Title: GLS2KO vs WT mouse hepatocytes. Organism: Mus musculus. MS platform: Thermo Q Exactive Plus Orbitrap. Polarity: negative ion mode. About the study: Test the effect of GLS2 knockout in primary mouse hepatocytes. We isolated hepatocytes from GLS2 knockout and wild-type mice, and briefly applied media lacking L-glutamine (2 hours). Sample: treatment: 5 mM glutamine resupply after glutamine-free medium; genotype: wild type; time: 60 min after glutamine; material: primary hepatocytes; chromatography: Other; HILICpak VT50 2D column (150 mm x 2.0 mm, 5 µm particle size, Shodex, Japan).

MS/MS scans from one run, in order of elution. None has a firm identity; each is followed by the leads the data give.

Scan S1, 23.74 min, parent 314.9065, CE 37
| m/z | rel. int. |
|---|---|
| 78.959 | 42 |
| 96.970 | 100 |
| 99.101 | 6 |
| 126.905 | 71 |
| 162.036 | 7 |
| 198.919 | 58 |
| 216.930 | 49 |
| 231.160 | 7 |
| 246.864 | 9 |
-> Likely inorganic or metal-containing ion. (p = 0.80)

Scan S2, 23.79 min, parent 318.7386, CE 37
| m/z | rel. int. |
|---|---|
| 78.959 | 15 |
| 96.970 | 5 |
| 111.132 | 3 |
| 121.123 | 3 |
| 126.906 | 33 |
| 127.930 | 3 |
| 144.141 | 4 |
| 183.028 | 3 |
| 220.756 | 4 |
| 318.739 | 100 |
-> Likely inorganic or metal-containing ion. (p = 0.80)

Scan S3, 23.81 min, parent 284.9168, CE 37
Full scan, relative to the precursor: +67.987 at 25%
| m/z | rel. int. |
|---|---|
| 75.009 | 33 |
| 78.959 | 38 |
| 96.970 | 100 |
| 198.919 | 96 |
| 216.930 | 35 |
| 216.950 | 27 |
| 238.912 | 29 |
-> Likely inorganic or metal-containing ion. (p = 0.80)

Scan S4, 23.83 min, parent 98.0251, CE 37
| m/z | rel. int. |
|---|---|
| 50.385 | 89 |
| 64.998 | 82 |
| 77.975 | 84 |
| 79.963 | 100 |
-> Ion C4H4NO2-, likely [M-H]- of C4H5NO2; structure open. Much of the strong signal is not assigned to this ion.

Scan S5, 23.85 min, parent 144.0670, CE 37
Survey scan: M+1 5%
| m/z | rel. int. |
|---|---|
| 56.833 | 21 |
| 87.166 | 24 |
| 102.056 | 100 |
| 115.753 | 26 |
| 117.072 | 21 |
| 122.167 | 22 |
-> The ion is C6H10NO3-. A better scan would help confirm this. Much of the strong signal is not assigned to this ion.

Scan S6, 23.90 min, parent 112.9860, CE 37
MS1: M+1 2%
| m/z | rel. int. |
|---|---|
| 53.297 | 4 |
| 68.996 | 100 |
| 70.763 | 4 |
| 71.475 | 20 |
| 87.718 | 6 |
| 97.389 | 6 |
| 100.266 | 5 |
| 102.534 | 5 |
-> Likely Trifluoroacetic acid, O=C(O)C(F)(F)F (C2HF3O2, [M-H]-). Likely class: Carboxylic acids and derivatives. A better scan would help confirm this. (p = 0.77).
Peak assignments: 68.996 CF3-
Structure candidates for C2HF3O2 [M-H]-, most likely first: Trifluoroacetic acid, O=C(O)C(F)(F)F, p=0.77 | something else, p=0.23

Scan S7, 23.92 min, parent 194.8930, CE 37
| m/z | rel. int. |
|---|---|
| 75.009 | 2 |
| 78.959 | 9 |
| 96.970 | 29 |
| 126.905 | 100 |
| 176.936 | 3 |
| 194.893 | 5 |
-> Likely inorganic or metal-containing ion. A better scan would help confirm this. (p = 0.78)

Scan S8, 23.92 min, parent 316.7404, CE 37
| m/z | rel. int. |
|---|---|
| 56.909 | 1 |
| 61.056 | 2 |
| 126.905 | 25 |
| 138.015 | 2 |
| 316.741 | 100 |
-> Likely inorganic or metal-containing ion. (p = 0.65)
